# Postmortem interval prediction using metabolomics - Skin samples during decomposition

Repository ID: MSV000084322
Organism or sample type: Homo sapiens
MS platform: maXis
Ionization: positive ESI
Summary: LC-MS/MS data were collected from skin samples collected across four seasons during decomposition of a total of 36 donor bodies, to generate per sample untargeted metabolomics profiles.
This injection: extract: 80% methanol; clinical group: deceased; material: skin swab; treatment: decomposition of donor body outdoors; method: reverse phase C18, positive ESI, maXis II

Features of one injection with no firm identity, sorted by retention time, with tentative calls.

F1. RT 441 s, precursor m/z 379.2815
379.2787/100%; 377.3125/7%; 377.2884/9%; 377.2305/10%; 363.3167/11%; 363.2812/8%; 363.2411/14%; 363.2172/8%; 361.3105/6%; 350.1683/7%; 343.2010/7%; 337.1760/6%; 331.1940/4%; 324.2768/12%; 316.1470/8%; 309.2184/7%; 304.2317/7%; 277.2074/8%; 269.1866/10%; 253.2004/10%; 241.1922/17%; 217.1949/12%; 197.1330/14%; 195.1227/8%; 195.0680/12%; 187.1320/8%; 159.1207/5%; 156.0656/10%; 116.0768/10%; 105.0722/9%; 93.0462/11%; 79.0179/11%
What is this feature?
Composition C21H40NaO4+; not identified further. This ion alone may not settle the call.

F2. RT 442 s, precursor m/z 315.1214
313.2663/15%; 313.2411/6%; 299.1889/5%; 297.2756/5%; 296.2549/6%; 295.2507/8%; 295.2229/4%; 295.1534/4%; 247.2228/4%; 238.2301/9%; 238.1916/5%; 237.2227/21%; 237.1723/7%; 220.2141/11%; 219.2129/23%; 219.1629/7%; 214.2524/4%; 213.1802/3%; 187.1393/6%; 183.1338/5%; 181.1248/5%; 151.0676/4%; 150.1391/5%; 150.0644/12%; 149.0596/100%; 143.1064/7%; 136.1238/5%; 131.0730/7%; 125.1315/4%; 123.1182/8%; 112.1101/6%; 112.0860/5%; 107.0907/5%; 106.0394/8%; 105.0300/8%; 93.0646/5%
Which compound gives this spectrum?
Tentatively Diethylene glycol dibenzoate, O=C(OCCOCCOC(=O)c1ccccc1)c1ccccc1 (C18H18O5, [M+H]+). A better scan would help confirm this.
Structure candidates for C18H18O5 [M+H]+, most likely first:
Diethylene glycol dibenzoate, O=C(OCCOCCOC(=O)c1ccccc1)c1ccccc1: 0.70
something else: 0.30

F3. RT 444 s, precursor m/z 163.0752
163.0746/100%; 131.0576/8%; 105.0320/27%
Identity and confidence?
Composition C10H11O2+; not identified further. A better scan would help confirm this.
Structure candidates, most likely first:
Allyl benzoate, C=CCOC(=O)c1ccccc1 as [M+H]+: 0.21
Benzoylacetone, CC(=O)CC(=O)c1ccccc1 as [M+H]+: 0.14
3-hydroxypropyl benzoate, O=C(OCCCO)c1ccccc1 as [M+H-H2O]+: 0.04
something else: 0.61

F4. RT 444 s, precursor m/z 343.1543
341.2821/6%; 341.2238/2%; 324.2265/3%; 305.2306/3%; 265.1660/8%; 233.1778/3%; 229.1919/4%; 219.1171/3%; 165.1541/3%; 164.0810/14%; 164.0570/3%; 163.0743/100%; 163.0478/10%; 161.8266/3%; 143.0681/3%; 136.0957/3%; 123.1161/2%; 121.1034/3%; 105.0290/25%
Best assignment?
Tentatively Di(propylene glycol) dibenzoate, CC(COCC(C)OC(=O)c1ccccc1)OC(=O)c1ccccc1 (C20H22O5, [M+H]+). A better scan would help confirm this.
Structure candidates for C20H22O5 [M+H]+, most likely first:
Di(propylene glycol) dibenzoate, CC(COCC(C)OC(=O)c1ccccc1)OC(=O)c1ccccc1: 0.58
2-(2-benzoyloxypropoxy)propyl benzoate, CC(COC(=O)c1ccccc1)OCC(C)OC(=O)c1ccccc1: 0.05
3-(3-benzoyloxypropoxy)propyl benzoate, O=C(OCCCOCCCOC(=O)c1ccccc1)c1ccccc1: 0.05
something else: 0.32

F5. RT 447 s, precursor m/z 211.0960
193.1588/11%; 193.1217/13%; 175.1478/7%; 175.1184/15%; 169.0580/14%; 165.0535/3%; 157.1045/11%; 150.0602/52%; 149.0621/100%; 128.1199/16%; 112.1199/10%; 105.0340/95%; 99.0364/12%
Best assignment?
Ion formula probably C11H15O4+. A better scan would help confirm this. Some main peaks are unassigned, so the spectrum may be mixed.

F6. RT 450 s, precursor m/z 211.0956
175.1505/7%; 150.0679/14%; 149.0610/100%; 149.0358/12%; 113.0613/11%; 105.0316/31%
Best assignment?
Peaks explained: 149.0610 C9H9O2+, 113.0613 C6H9O2+. Likely 2-(2-Hydroxyethoxy)ethyl benzoate, O=C(OCCOCCO)c1ccccc1 (C11H14O4, [M+H]+). Class: Benzene and substituted derivatives.
Structure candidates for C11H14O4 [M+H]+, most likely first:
2-(2-Hydroxyethoxy)ethyl benzoate, O=C(OCCOCCO)c1ccccc1: 0.74
something else: 0.26

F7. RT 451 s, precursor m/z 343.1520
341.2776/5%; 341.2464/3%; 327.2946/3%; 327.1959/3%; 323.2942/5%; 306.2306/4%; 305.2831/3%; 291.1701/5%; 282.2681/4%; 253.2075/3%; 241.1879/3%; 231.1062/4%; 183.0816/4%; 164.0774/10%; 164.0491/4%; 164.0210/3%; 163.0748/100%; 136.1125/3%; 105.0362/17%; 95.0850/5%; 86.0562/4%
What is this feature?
Tentatively Di(propylene glycol) dibenzoate, CC(COCC(C)OC(=O)c1ccccc1)OC(=O)c1ccccc1 (C20H22O5, [M+H]+). A better scan would help confirm this.
Structure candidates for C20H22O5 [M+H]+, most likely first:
Di(propylene glycol) dibenzoate, CC(COCC(C)OC(=O)c1ccccc1)OC(=O)c1ccccc1: 0.65
3-(3-benzoyloxypropoxy)propyl benzoate, O=C(OCCCOCCCOC(=O)c1ccccc1)c1ccccc1: 0.08
2-(2-benzoyloxypropoxy)propyl benzoate, CC(COC(=O)c1ccccc1)OCC(C)OC(=O)c1ccccc1: 0.06
something else: 0.21

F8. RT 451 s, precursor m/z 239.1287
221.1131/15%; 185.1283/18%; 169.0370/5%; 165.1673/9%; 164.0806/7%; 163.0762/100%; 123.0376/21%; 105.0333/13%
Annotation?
Likely formula C13H18O4 ([M+H]+, ion C13H19O4+). Class: Benzene and substituted derivatives. A better scan would help confirm this.

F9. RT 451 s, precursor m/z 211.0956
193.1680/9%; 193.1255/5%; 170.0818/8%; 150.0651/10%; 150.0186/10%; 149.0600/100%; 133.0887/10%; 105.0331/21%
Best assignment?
Likely 2-(2-Hydroxyethoxy)ethyl benzoate, O=C(OCCOCCO)c1ccccc1 (C11H14O4, [M+H]+). Class: Benzene and substituted derivatives. A better scan would help confirm this.
Structure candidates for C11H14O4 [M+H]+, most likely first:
2-(2-Hydroxyethoxy)ethyl benzoate, O=C(OCCOCCO)c1ccccc1: 0.77
something else: 0.23

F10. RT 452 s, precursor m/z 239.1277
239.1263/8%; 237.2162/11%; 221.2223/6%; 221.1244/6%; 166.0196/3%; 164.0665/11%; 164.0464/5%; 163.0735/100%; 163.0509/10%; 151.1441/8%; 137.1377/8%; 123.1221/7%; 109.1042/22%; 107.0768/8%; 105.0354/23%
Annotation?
Composition C13H19O4+; not identified further. A better scan would help confirm this. Some main peaks are unassigned, so the spectrum may be mixed.

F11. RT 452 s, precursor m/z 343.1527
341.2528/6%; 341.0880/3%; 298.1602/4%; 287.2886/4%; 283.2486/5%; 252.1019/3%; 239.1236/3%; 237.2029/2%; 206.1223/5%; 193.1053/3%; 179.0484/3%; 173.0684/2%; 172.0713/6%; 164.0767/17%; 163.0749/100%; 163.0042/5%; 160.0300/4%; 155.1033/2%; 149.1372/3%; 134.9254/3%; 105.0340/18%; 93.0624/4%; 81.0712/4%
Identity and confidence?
Main product ions: 163.0749 C10H11O2+, 105.0340 C7H5O+. Tentatively Di(propylene glycol) dibenzoate, CC(COCC(C)OC(=O)c1ccccc1)OC(=O)c1ccccc1 (C20H22O5, [M+H]+). Class: Benzene and substituted derivatives.
Structure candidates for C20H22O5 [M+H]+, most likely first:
Di(propylene glycol) dibenzoate, CC(COCC(C)OC(=O)c1ccccc1)OC(=O)c1ccccc1: 0.58
2-(2-benzoyloxypropoxy)propyl benzoate, CC(COC(=O)c1ccccc1)OCC(C)OC(=O)c1ccccc1: 0.11
3-(3-benzoyloxypropoxy)propyl benzoate, O=C(OCCCOCCCOC(=O)c1ccccc1)c1ccccc1: 0.10
2-(1-benzoyloxypropan-2-yloxy)propyl benzoate, CC(COC(=O)c1ccccc1)OC(C)COC(=O)c1ccccc1: 0.09
something else: 0.12

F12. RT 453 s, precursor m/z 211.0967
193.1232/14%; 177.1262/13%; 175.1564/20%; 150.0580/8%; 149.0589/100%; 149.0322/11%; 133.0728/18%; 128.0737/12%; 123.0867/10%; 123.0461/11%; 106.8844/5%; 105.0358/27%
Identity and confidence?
Composition C11H15O4+; not identified further. A better scan would help confirm this.

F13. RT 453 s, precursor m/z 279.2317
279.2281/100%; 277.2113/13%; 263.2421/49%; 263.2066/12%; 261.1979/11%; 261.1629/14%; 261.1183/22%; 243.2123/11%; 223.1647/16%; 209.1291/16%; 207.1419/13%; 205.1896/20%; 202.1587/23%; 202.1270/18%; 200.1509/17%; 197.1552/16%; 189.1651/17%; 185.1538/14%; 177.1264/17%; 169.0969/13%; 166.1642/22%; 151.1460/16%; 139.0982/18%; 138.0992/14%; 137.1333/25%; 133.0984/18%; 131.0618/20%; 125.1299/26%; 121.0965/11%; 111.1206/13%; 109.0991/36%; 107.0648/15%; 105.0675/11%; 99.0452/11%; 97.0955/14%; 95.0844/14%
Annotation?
Losses from the precursor: 2 H2O to 243.2123. Small ions: 137.1333 C10H17+. No formula scored well. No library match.

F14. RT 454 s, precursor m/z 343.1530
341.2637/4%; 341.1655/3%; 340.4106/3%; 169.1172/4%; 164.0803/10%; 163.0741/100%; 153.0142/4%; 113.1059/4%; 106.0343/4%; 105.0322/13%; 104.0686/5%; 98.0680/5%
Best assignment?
Tentatively Di(propylene glycol) dibenzoate, CC(COCC(C)OC(=O)c1ccccc1)OC(=O)c1ccccc1 (C20H22O5, [M+H]+). A better scan would help confirm this.
Structure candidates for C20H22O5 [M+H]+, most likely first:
Di(propylene glycol) dibenzoate, CC(COCC(C)OC(=O)c1ccccc1)OC(=O)c1ccccc1: 0.65
3-(3-benzoyloxypropoxy)propyl benzoate, O=C(OCCCOCCCOC(=O)c1ccccc1)c1ccccc1: 0.08
2-(2-benzoyloxypropoxy)propyl benzoate, CC(COC(=O)c1ccccc1)OCC(C)OC(=O)c1ccccc1: 0.07
3-(2-benzoyloxypropoxy)propyl benzoate, CC(COCCCOC(=O)c1ccccc1)OC(=O)c1ccccc1: 0.03
something else: 0.17

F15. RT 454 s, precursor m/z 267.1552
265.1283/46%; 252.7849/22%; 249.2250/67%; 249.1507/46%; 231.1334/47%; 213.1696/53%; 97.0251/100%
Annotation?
Losses from the precursor: 2 H2O to 231.1334. Ion formula probably C15H23O4+. A better scan would help confirm this.

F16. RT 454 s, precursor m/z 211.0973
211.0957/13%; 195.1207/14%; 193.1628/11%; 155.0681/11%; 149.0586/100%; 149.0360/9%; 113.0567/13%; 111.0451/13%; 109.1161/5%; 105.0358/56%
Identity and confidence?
Main product ions: 149.0586 C9H9O2+, 111.0451 C6H7O2+. Ion formula probably C11H15O4+.
Structure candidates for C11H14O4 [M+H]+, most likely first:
2-(2-Hydroxyethoxy)ethyl benzoate, O=C(OCCOCCO)c1ccccc1: 0.43
something else: 0.57
